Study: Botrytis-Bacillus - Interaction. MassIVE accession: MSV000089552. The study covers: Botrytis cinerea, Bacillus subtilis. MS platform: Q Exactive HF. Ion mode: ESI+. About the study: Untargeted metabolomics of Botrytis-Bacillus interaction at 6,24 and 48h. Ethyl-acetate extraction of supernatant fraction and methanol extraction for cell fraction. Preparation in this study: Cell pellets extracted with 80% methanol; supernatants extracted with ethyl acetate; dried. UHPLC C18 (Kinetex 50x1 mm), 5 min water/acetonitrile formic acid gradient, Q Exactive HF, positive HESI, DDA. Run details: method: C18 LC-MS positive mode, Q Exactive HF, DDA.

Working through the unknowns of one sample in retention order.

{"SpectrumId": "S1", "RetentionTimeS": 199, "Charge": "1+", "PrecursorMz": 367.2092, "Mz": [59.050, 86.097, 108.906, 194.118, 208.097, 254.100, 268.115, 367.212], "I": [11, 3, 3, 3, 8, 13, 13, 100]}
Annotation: By mass alone: 86.097 C5H12N+, 59.050 C3H7O+. Possible markers: 86.097 (leucine or isoleucine immonium).

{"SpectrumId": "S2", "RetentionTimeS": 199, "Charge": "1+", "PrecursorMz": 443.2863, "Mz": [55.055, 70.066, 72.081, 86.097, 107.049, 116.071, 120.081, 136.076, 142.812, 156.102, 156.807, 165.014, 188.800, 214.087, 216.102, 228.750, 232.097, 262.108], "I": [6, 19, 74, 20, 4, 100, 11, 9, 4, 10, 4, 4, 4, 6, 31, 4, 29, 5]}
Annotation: Ranked ion formulas (unconfirmed): C21H39N4O6+, score 0.69. Top candidate: [M+H]+ of C21H38N4O6. Under C21H39N4O6+: fragments: 232.097 C13H14NO3+, 216.102 C13H14NO2+, 214.087 C13H12NO2+, 156.102 C8H14NO2+, 136.076 C8H10NO+, 120.081 C8H10N+, 116.071 C5H10NO2+, 107.049 C7H7O+, 86.097 C5H12N+, 72.081 C4H10N+, 70.066 C4H8N+, 55.055 C4H7+.

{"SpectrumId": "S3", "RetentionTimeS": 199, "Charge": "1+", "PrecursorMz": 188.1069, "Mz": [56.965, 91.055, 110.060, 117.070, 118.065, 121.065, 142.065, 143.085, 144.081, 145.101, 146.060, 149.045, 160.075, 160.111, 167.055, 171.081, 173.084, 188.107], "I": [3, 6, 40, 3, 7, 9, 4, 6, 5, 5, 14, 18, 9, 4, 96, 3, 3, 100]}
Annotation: Ion formula C12H14NO+; adduct and structure open. This scan alone may not settle the call.

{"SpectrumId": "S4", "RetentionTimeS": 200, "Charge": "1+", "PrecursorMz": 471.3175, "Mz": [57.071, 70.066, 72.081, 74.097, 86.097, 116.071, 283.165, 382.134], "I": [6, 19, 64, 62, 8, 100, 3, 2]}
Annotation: Ranked ion formulas (unconfirmed): C23H43N4O6+, score 0.60. Top candidate: [M+H]+ of C23H42N4O6. Under C23H43N4O6+: assigned ions: 116.071 C5H10NO2+, 86.097 C5H12N+, 74.097 C4H12N+, 72.081 C4H10N+, 70.066 C4H8N+, 57.071 C4H9+.

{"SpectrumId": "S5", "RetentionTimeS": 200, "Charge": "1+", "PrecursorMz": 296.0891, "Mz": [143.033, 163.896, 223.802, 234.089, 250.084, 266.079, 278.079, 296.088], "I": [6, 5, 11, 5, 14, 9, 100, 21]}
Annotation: Best ion formula, uncertain: C15H15NNaO4+.
Assigned peaks: m/z 143.033 C6H7O4+; m/z 234.089 C14H13NNaO+ (CH2O3 lost); m/z 250.084 C14H13NNaO2+ (CH2O2 lost); m/z 266.079 C14H13NNaO3+ (CH2O lost); m/z 278.079 C15H13NNaO3+ (H2O lost); m/z 296.088 precursor

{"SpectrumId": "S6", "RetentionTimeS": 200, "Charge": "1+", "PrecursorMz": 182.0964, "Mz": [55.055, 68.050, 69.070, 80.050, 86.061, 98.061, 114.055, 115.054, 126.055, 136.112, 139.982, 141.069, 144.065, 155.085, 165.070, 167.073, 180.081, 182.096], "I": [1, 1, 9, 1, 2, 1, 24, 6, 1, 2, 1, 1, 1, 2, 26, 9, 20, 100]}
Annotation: Ion C13H12N+, likely [M+H]+ of C13H11N; structure open.

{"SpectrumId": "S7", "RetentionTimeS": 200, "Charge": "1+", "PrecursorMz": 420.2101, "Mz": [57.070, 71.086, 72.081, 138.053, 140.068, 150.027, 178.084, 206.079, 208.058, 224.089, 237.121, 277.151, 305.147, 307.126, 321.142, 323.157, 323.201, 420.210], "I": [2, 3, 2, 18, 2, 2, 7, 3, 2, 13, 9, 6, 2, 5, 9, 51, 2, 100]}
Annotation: Ion C19H31N3NaO6+, likely [M+Na]+ of C19H31N3O6; structure open.

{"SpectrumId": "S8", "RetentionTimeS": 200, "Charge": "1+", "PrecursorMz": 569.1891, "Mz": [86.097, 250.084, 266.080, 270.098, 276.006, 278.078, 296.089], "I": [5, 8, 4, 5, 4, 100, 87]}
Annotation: Best ion formula, uncertain: C30H30N2NaO8+.
Assigned peaks: m/z 86.097 C5H12N+; m/z 250.084 C14H13NNaO2+; m/z 270.098 C12H16NO6+; m/z 278.078 C14H14O6+•

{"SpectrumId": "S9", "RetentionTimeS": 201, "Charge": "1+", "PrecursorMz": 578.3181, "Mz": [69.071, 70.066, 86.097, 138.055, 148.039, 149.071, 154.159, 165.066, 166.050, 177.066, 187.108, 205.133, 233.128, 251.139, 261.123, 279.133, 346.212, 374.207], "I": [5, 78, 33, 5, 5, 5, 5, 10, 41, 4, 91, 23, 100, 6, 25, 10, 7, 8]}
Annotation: Best ion formula, uncertain: C28H44N5O8+.
Assigned peaks: m/z 69.071 C5H9+; m/z 70.066 C4H8N+; m/z 86.097 C5H12N+; m/z 138.055 C7H8NO2+; m/z 148.039 C8H6NO2+; m/z 149.071 C8H9N2O+; m/z 154.159 C10H20N+; m/z 165.066 C8H9N2O2+; m/z 166.050 C8H8NO3+; m/z 187.108 C8H15N2O3+; m/z 205.133 C12H17N2O+; m/z 233.128 C13H17N2O2+; m/z 251.139 C13H19N2O3+; m/z 261.123 C14H17N2O3+; m/z 346.212 C19H28N3O3+

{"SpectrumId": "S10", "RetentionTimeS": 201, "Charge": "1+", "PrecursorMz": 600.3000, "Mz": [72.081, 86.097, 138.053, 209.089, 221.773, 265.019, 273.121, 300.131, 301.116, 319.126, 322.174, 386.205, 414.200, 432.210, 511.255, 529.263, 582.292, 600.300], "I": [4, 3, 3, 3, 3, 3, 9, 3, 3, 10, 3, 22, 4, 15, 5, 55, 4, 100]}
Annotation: Best ion formula, uncertain: C28H43N5NaO8+.
Assigned peaks: m/z 72.081 C4H10N+; m/z 86.097 C5H12N+; m/z 138.053 C5H9NNaO2+; m/z 265.019 C7H6N4NaO6+; m/z 300.131 C11H18N5O5+; m/z 301.116 C14H18N2NaO4+; m/z 386.205 C16H28N5O6+; m/z 582.292 C28H41N5NaO7+ (H2O lost); m/z 600.300 precursor

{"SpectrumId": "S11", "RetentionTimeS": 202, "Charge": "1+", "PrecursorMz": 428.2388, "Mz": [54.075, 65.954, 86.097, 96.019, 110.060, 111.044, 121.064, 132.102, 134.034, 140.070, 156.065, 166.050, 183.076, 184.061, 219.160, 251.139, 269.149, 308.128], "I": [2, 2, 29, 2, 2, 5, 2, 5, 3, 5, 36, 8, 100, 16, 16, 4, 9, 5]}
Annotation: By mass alone: 111.044 C6H7O2+, 86.097 C5H12N+. Possible markers: 86.097 (leucine or isoleucine immonium).

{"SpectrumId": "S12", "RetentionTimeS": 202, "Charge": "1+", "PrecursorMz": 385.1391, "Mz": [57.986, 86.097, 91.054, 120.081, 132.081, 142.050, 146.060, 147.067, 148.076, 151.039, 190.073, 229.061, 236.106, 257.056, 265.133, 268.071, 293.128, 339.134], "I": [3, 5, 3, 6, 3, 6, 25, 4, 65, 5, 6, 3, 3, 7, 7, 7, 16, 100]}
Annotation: Best ion formula, uncertain: C20H21N2O6+. Class: Carboxylic acids and derivatives.
Chance of each structure for C20H20N2O6 [M+H]+: O=C(NC(Cc1ccccc1)C(=O)O)C(=O)NC(Cc1ccccc1)C(=O)O (0.10); O=C(O)C(Cc1ccc(O)cc1)NC(Cc1c[nH]c2ccc(O)cc12)C(=O)O (0.10); none of these (0.80)
Assigned peaks: m/z 86.097 C5H12N+; m/z 120.081 C8H10N+; m/z 142.050 C6H8NO3+; m/z 146.060 C9H8NO+; m/z 148.076 C9H10NO+; m/z 151.039 C8H7O3+; m/z 257.056 C13H9N2O4+; m/z 265.133 C17H17N2O+; m/z 339.134 C19H19N2O4+ (CH2O2 lost)

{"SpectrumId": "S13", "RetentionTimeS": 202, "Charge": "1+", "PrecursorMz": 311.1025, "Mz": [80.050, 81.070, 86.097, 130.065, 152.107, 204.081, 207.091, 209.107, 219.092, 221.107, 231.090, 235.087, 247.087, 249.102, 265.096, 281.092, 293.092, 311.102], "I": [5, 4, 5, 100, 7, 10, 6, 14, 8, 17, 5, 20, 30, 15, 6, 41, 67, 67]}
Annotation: Ion C17H15N2O4+, likely [M+H]+ of C17H14N2O4; structure open.
Assigned peaks: m/z 80.050 C5H6N+; m/z 81.070 C6H9+; m/z 130.065 C9H8N+; m/z 204.081 C15H10N+; m/z 209.107 C14H13N2+; m/z 219.092 C15H11N2+ (C2H4O4 lost); m/z 235.087 C15H11N2O+ (C2H4O3 lost); m/z 247.087 C16H11N2O+ (CH2O2 + H2O lost); m/z 293.092 C17H13N2O3+ (H2O lost); m/z 311.102 precursor

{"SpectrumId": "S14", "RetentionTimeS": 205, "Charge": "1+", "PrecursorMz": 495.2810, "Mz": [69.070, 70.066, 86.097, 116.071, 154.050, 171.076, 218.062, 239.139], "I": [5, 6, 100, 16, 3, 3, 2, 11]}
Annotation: Best ion formula, uncertain: C24H39N4O7+.
Assigned peaks: m/z 69.070 C5H9+; m/z 70.066 C4H8N+; m/z 86.097 C5H12N+; m/z 116.071 C5H10NO2+; m/z 239.139 C12H19N2O3+

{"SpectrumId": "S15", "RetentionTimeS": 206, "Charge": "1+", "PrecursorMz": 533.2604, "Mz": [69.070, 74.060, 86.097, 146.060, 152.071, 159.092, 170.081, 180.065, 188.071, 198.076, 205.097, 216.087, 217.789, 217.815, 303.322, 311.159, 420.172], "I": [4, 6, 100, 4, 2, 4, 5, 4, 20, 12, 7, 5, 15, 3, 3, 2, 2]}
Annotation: Ranked ion formulas (unconfirmed): C26H37N4O8+, score 0.10. By mass alone: 86.097 C5H12N+, 74.060 C3H8NO+. Possible markers: 86.097 (leucine or isoleucine immonium).

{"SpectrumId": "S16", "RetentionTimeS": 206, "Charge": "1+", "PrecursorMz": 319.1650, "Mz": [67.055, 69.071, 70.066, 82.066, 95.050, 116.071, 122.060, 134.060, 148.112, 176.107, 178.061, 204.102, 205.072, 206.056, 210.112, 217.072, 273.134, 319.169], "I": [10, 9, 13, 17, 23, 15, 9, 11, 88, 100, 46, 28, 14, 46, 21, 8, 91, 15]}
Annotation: By mass alone: 148.112 C10H14N+, 134.060 C8H8NO+, 122.060 C7H8NO+, 116.071 C5H10NO2+, 95.050 C6H7O+, 82.066 C5H8N+, 70.066 C4H8N+, 69.071 C5H9+, 67.055 C5H7+.

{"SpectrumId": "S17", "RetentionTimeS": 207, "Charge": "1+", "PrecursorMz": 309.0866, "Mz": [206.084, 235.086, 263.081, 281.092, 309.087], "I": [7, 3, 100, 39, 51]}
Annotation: Ion formula C17H13N2O4+; adduct and structure open.

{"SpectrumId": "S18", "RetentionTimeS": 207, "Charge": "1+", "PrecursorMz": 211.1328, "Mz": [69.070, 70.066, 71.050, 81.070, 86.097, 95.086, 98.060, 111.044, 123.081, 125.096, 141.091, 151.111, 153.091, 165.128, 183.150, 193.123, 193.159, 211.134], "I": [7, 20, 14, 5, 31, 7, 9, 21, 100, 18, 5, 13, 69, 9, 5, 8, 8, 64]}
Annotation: Losses from the precursor: C2H4O2 to 151.111. By mass alone: 165.128 C11H17O+, 141.091 C8H13O2+, 125.096 C8H13O+, 123.081 C8H11O+, 111.044 C6H7O2+, 95.086 C7H11+, 86.097 C5H12N+, 81.070 C6H9+, 71.050 C4H7O+, 69.070 C5H9+. Possible markers: 86.097 (leucine or isoleucine immonium).

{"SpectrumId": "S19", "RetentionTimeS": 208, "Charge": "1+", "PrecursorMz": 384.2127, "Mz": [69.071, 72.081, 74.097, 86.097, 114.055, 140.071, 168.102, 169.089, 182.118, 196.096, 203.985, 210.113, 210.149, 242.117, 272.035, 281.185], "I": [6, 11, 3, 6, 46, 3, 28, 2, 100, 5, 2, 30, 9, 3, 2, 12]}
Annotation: Ranked ion formulas (unconfirmed): C18H30N3O6+, score 0.74. Top candidate: [M+H]+ of C18H29N3O6. Under C18H30N3O6+: assigned ions: 210.149 C12H20NO2+, 210.113 C11H16NO3+, 196.096 C10H14NO3+, 182.118 C10H16NO2+, 168.102 C9H14NO2+, 114.055 C5H8NO2+, 86.097 C5H12N+, 72.081 C4H10N+, 69.071 C5H9+.

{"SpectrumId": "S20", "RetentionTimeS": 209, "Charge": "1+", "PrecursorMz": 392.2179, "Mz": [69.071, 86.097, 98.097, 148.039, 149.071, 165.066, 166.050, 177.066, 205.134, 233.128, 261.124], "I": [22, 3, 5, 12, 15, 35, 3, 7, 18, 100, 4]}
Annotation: Best ion formula, uncertain: C20H30N3O5+. Class: Carboxylic acids and derivatives.
Assigned peaks: m/z 69.071 C5H9+; m/z 98.097 C6H12N+; m/z 148.039 C8H6NO2+; m/z 149.071 C8H9N2O+; m/z 165.066 C8H9N2O2+; m/z 177.066 C9H9N2O2+; m/z 205.134 C12H17N2O+; m/z 233.128 C13H17N2O2+

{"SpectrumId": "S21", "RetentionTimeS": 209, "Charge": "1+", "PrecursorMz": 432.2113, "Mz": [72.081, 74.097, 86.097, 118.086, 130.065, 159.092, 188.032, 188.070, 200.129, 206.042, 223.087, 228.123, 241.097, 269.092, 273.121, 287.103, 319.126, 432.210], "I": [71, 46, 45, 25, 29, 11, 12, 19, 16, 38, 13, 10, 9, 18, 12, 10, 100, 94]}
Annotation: By mass alone: 159.092 C10H11N2+, 130.065 C9H8N+, 118.086 C5H12NO2+, 86.097 C5H12N+, 74.097 C4H12N+, 72.081 C4H10N+. Possible markers: 130.065 (indole methylene), 86.097 (leucine or isoleucine immonium).

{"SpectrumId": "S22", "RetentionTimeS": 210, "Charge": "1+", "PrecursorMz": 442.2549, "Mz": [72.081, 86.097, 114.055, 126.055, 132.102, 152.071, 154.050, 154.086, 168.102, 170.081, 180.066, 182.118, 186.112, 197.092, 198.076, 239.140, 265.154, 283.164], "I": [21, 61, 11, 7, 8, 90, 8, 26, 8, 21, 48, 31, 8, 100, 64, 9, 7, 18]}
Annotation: Best ion formula, uncertain: C21H36N3O7+.
Assigned peaks: m/z 72.081 C4H10N+; m/z 86.097 C5H12N+; m/z 114.055 C5H8NO2+; m/z 126.055 C6H8NO2+; m/z 132.102 C6H14NO2+; m/z 152.071 C8H10NO2+; m/z 154.050 C7H8NO3+; m/z 154.086 C8H12NO2+; m/z 168.102 C9H14NO2+; m/z 170.081 C8H12NO3+; m/z 180.066 C9H10NO3+; m/z 182.118 C10H16NO2+; m/z 197.092 C9H13N2O3+; m/z 198.076 C9H12NO4+; m/z 239.140 C12H19N2O3+

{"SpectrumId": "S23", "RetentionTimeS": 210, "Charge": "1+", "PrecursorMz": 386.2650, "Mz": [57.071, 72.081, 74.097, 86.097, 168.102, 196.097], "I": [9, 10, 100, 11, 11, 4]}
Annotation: Best ion formula, uncertain: C19H36N3O5+. The call may need more than this one scan.
Assigned peaks: m/z 57.071 C4H9+; m/z 72.081 C4H10N+; m/z 74.097 C4H12N+; m/z 86.097 C5H12N+; m/z 168.102 C9H14NO2+

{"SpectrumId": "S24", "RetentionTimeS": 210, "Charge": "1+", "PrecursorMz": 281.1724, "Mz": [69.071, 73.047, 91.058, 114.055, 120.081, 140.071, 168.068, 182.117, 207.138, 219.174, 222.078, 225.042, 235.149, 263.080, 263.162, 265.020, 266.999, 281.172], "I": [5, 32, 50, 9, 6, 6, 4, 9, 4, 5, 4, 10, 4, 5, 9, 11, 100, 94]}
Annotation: Likely siloxane background ion.

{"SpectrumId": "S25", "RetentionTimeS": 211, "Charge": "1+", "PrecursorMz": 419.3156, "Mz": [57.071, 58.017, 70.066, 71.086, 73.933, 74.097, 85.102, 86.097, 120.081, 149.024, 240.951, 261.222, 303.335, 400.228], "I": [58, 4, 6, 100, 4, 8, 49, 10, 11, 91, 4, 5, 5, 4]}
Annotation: By mass alone: 120.081 C8H10N+, 86.097 C5H12N+, 85.102 C6H13+, 71.086 C5H11+, 70.066 C4H8N+.
